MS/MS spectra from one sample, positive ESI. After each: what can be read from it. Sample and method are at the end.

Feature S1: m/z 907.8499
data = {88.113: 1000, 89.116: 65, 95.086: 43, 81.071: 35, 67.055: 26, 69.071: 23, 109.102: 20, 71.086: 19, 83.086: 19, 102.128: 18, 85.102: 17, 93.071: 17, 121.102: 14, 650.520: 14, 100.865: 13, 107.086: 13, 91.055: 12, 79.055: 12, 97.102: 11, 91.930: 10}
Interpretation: Ion formula probably C56H111N2O6+. Another ion of the same compound would help confirm this. It comes off at 999 s.
Fragment ions: m/z 95.086 C7H11+; m/z 88.113 C5H14N+

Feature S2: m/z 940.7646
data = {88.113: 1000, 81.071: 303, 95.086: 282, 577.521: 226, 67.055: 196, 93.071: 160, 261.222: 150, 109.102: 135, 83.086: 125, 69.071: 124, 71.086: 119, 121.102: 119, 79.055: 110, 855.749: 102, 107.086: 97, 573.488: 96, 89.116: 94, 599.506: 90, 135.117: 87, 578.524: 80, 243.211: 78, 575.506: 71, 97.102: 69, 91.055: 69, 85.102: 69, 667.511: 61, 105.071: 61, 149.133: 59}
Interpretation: Fragments with one fitting formula: 109.102 C8H13+, 107.086 C8H11+, 105.071 C8H9+, 97.102 C7H13+, 95.086 C7H11+, 93.071 C7H9+, 91.055 C7H7+, 88.113 C5H14N+, 85.102 C6H13+, 83.086 C6H11+, 81.071 C6H9+, 79.055 C6H7+, 71.086 C5H11+, 69.071 C5H9+, 67.055 C5H7+. Formula: undetermined. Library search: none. It comes off at 942 s.

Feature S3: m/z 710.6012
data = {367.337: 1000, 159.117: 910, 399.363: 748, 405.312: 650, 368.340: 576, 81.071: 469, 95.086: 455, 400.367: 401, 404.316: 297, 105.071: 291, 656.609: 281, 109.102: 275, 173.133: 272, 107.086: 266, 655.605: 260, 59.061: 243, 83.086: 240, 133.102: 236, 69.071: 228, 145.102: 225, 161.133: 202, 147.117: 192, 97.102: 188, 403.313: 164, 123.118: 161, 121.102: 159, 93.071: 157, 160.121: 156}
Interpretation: Fragments with one fitting formula: 123.118 C9H15+, 109.102 C8H13+, 107.086 C8H11+, 105.071 C8H9+, 97.102 C7H13+, 95.086 C7H11+, 93.071 C7H9+, 83.086 C6H11+, 81.071 C6H9+, 69.071 C5H9+, 59.061 C2H7N2+. Formula: undetermined. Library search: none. It comes off at 1020 s.

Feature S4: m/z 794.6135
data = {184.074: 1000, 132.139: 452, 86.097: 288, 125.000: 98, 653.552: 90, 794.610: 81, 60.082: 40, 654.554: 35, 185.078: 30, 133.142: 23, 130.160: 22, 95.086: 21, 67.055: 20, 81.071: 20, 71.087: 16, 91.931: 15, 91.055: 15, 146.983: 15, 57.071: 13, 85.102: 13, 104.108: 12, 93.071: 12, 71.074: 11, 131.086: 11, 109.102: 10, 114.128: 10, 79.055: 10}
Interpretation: Likely formula C46H84NO7P ([M+H]+, ion C46H85NO7P+). Class: Glycerophospholipids. It comes off at 784 s.
Fragment ions: m/z 794.610 C46H85NO7P+ (precursor); m/z 184.074 C5H15NO4P+; m/z 132.139 C7H18NO+; m/z 125.000 C2H6O4P+; m/z 86.097 C5H12N+

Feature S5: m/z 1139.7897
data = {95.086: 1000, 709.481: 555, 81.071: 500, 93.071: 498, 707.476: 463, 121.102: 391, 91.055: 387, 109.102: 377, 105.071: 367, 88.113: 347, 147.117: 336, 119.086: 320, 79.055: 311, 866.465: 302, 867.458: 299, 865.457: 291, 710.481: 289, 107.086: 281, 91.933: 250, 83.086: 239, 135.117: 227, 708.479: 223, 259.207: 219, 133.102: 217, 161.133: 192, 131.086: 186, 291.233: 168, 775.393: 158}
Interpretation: Ion formula probably C60H115O17S+. It comes off at 861 s.
Fragment ions: m/z 709.481 C36H69O13+; m/z 707.476 C37H71O10S+; m/z 291.233 C19H31O2+; m/z 259.207 C18H27O+; m/z 161.133 C12H17+; m/z 147.117 C11H15+; m/z 135.117 C10H15+; m/z 133.102 C10H13+; m/z 131.086 C10H11+; m/z 121.102 C9H13+; m/z 119.086 C9H11+; m/z 109.102 C8H13+; m/z 107.086 C8H11+; m/z 105.071 C8H9+; m/z 95.086 C7H11+; m/z 93.071 C7H9+; m/z 91.055 C7H7+; m/z 83.086 C6H11+; m/z 81.071 C6H9+; m/z 79.055 C6H7+

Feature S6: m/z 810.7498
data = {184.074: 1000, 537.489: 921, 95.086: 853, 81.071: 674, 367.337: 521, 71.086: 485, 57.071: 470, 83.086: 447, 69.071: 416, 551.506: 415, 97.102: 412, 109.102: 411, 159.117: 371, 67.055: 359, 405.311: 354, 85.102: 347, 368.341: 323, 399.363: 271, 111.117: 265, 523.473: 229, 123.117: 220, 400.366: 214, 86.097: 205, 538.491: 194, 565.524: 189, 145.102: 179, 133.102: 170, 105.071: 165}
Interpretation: Fragments with one fitting formula: 111.117 C8H15+, 105.071 C8H9+, 97.102 C7H13+, 95.086 C7H11+, 86.097 C5H12N+, 85.102 C6H13+, 83.086 C6H11+, 81.071 C6H9+, 71.086 C5H11+, 69.071 C5H9+, 67.055 C5H7+, 57.071 C4H9+. Formula: undetermined. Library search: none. It comes off at 993 s.

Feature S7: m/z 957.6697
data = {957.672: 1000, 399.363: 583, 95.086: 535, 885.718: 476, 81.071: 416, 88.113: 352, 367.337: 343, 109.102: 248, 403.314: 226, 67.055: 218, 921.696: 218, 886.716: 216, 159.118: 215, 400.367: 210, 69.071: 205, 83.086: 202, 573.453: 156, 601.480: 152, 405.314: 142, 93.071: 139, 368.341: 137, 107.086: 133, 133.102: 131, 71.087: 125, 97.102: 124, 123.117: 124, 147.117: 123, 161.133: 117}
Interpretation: Losses from the precursor: HCl to 921.696. Fragments with one fitting formula: 109.102 C8H13+, 97.102 C7H13+, 95.086 C7H11+, 93.071 C7H9+, 88.113 C5H14N+, 83.086 C6H11+, 81.071 C6H9+, 71.087 C5H11+, 69.071 C5H9+, 67.055 C5H7+. Formula: undetermined. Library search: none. It comes off at 888 s.

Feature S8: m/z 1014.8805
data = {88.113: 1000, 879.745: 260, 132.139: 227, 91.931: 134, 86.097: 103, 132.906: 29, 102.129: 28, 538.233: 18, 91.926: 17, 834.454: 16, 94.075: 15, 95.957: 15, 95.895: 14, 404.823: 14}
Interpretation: Fragments with one fitting formula: 132.139 C7H18NO+, 88.113 C5H14N+, 86.097 C5H12N+. Formula: undetermined. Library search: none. It comes off at 990 s.

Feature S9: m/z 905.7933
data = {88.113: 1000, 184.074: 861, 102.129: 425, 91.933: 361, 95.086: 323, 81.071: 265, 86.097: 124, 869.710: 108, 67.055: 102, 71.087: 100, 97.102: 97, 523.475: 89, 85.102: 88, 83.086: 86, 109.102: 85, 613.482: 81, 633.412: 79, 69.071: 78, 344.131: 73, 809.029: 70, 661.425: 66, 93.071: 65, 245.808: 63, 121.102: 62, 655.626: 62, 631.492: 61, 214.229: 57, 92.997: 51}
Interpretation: Fragments with one fitting formula: 109.102 C8H13+, 102.129 C6H16N+, 97.102 C7H13+, 95.086 C7H11+, 93.071 C7H9+, 88.113 C5H14N+, 86.097 C5H12N+, 85.102 C6H13+, 83.086 C6H11+, 81.071 C6H9+, 71.087 C5H11+, 69.071 C5H9+, 67.055 C5H7+. Formula: undetermined. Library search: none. It comes off at 918 s.

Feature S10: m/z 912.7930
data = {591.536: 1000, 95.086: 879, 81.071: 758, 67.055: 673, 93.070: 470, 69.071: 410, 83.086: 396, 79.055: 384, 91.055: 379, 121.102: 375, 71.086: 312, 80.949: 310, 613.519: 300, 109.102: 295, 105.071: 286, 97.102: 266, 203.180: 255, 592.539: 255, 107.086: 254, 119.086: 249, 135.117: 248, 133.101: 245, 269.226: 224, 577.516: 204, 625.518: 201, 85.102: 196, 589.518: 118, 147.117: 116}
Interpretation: Fragments with one fitting formula: 121.102 C9H13+, 107.086 C8H11+, 105.071 C8H9+, 97.102 C7H13+, 95.086 C7H11+, 93.070 C7H9+, 91.055 C7H7+, 85.102 C6H13+, 83.086 C6H11+, 81.071 C6H9+, 79.055 C6H7+, 71.086 C5H11+, 69.071 C5H9+, 67.055 C5H7+. Possible markers: 91.055 (benzyl or tropylium). Formula: undetermined. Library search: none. It comes off at 990 s.

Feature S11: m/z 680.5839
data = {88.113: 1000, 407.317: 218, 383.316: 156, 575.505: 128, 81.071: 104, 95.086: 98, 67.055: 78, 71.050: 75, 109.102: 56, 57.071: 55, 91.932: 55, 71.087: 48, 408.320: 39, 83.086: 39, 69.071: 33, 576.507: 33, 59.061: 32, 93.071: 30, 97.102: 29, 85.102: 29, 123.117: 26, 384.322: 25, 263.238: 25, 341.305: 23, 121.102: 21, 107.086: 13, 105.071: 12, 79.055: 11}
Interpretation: Ion formula probably C41H78NO6+. A better scan would help confirm this. It comes off at 857 s.
Fragment ions: m/z 575.505 C37H67O4+; m/z 407.317 C25H43O4+; m/z 383.316 C23H43O4+; m/z 109.102 C8H13+; m/z 95.086 C7H11+; m/z 81.071 C6H9+; m/z 71.087 C5H11+; m/z 71.050 C4H7O+; m/z 67.055 C5H7+; m/z 57.071 C4H9+

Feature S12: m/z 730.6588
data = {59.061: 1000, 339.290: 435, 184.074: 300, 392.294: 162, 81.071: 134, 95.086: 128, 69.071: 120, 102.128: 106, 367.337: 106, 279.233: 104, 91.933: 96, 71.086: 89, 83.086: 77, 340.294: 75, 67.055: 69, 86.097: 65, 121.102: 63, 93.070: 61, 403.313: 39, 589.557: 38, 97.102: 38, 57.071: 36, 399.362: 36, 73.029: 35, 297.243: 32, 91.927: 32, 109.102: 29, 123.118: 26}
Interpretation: Fragments with one fitting formula: 121.102 C9H13+, 102.128 C6H16N+, 95.086 C7H11+, 93.070 C7H9+, 86.097 C5H12N+, 83.086 C6H11+, 81.071 C6H9+, 71.086 C5H11+, 69.071 C5H9+, 67.055 C5H7+, 59.061 C2H7N2+. Formula: undetermined. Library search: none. It comes off at 832 s.

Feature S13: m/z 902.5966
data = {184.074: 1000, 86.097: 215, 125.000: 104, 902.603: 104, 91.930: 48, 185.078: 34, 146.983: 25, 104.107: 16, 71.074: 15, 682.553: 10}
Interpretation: Ion formula probably C49H86NNaO10P+. Another ion of the same compound would help confirm this. It comes off at 750 s.
Fragment ions: m/z 902.603 C49H86NNaO10P+ (precursor); m/z 86.097 C5H12N+

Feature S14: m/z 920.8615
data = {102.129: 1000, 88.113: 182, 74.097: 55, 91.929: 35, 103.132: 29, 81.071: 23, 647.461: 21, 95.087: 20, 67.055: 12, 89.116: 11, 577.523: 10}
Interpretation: Ion formula probably C58H114NO6+. It comes off at 999 s.

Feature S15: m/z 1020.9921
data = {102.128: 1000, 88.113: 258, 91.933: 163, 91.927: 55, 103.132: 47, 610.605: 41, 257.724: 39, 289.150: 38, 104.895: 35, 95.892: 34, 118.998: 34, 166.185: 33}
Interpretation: Ion formula probably C65H130NO6+. It comes off at 1076 s.

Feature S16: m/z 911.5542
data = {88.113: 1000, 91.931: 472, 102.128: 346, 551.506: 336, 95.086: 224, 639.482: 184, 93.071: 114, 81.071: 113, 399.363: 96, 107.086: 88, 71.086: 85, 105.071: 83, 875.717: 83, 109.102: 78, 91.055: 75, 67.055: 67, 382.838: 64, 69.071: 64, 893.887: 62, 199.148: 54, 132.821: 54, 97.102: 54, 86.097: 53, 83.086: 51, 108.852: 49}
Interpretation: Fragments with one fitting formula: 109.102 C8H13+, 107.086 C8H11+, 105.071 C8H9+, 102.128 C6H16N+, 97.102 C7H13+, 95.086 C7H11+, 93.071 C7H9+, 91.055 C7H7+, 88.113 C5H14N+, 86.097 C5H12N+, 83.086 C6H11+, 81.071 C6H9+, 71.086 C5H11+, 69.071 C5H9+, 67.055 C5H7+. Formula: undetermined. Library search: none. It comes off at 946 s.

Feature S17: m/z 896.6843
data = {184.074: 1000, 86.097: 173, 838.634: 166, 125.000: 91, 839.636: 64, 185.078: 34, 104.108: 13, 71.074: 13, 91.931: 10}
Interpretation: Ion formula probably C51H95NO9P+. Another ion of the same compound would help confirm this. It comes off at 801 s.
Fragment ions: m/z 838.634 C48H89NO8P+ (loss of C3H6O); m/z 184.074 C5H15NO4P+; m/z 125.000 C2H6O4P+; m/z 86.097 C5H12N+

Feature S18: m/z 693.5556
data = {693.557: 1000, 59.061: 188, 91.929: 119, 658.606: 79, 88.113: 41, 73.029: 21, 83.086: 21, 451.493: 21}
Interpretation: Fragments with one fitting formula: 88.113 C5H14N+, 83.086 C6H11+, 73.029 C3H5O2+, 59.061 C2H7N2+. Formula: undetermined. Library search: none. It comes off at 830 s.

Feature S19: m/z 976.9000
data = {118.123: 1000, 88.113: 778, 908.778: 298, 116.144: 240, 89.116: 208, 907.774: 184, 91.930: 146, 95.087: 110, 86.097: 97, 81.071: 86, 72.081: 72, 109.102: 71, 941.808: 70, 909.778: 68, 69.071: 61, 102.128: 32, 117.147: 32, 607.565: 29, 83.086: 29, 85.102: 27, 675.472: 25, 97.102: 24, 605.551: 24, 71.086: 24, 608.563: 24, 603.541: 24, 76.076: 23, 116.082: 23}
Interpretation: Fragments with one fitting formula: 118.123 C6H16NO+, 116.144 C7H18N+, 109.102 C8H13+, 95.087 C7H11+, 88.113 C5H14N+, 86.097 C5H12N+, 81.071 C6H9+, 72.081 C4H10N+, 69.071 C5H9+. Formula: undetermined. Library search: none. It comes off at 1006 s.

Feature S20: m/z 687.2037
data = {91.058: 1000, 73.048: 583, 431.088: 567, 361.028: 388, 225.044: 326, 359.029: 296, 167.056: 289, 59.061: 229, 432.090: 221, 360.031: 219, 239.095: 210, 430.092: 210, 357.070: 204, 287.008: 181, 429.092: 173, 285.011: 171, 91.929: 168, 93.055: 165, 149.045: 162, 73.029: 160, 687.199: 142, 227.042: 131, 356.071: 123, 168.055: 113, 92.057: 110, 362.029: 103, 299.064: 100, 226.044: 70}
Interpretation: Fragments with one fitting formula: 93.055 C3H9O3+, 73.029 C3H5O2+, 59.061 C2H7N2+. Formula: undetermined. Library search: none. It comes off at 825 s.

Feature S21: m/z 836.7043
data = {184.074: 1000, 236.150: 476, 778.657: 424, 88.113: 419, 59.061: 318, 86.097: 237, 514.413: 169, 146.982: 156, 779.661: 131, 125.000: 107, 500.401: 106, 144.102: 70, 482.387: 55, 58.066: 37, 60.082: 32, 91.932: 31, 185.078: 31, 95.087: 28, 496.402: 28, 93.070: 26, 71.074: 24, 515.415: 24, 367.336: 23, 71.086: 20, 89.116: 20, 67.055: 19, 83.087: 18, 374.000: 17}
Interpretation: Fragments with one fitting formula: 88.113 C5H14N+, 86.097 C5H12N+, 59.061 C2H7N2+. Formula: undetermined. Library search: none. It comes off at 831 s.

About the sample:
Sample origin: Homo sapiens
Mass spectrometer: Q-Exactive
Preparation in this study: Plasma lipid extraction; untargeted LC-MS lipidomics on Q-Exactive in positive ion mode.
Material: plasma
Clinical group: normal control
Method: positive mode LC-MS, Q-Exactive
Dataset: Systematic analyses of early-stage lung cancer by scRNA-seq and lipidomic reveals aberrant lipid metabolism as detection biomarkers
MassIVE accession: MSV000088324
